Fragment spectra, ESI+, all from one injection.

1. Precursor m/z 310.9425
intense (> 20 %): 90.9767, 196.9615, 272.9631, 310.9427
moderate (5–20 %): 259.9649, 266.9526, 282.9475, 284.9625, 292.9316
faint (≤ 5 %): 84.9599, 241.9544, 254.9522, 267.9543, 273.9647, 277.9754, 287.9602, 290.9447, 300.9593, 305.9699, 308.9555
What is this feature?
Likely inorganic or metal-containing ion. A better scan would help confirm this. Estimated probability 0.78. Elutes at 34 s.

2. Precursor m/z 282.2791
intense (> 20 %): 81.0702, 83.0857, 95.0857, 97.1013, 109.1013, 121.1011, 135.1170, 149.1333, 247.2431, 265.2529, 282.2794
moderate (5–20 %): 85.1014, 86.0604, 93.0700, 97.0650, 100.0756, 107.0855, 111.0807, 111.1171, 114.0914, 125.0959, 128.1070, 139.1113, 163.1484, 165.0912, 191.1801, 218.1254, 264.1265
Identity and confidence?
Precursor loses NH3 to 265.2529, H2O + NH3 to 247.2431. Fragment formulas: 247.2431 C18H31+, 97.1013 C7H13+, 95.0857 C7H11+, 83.0857 C6H11+. A weak lead: FA 18:1 amide, C18H35NO, [M+H]+. Estimated probability 0.62. Elutes at 25 s.

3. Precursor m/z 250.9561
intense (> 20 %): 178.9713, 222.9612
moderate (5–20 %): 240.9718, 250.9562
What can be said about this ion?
Likely inorganic or metal-containing ion. Estimated probability 0.80. Elutes at 33 s.

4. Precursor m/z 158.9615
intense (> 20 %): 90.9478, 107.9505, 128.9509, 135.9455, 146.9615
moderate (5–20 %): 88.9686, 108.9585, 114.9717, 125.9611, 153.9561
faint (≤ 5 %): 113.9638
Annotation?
Likely inorganic or metal-containing ion. Estimated probability 0.80. Elutes at 31 s.

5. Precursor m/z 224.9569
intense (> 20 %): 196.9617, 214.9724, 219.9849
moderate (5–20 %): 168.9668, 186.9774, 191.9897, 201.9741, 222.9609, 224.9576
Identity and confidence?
Likely inorganic or metal-containing ion. Estimated probability 0.80. Elutes at 34 s.

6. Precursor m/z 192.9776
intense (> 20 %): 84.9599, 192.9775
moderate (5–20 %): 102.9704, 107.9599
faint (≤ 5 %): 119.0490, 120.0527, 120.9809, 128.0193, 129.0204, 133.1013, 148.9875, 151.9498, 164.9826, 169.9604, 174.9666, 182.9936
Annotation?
Probably not a sample metabolite as such: calcium adduct ion, CaC3H4N3O3Na+. Estimated probability 0.76. Elutes at 34 s.

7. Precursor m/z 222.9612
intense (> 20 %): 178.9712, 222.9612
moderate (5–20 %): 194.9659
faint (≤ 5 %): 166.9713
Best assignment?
Likely inorganic or metal-containing ion. Estimated probability 0.80. Elutes at 32 s.

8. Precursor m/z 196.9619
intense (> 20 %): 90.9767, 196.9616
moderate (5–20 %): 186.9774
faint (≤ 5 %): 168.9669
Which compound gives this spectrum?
Likely inorganic or metal-containing ion. A better scan would help confirm this. Estimated probability 0.78. Elutes at 34 s.

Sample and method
Source given for the study: environmental samples
Acquired on: Q Exactive
Study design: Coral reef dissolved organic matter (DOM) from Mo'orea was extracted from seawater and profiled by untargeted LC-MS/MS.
Setting: coral reef, Mo'orea
Method: Q Exactive LC-MS/MS, PPL extract
Material: seawater DOM (PPL extract)
Project: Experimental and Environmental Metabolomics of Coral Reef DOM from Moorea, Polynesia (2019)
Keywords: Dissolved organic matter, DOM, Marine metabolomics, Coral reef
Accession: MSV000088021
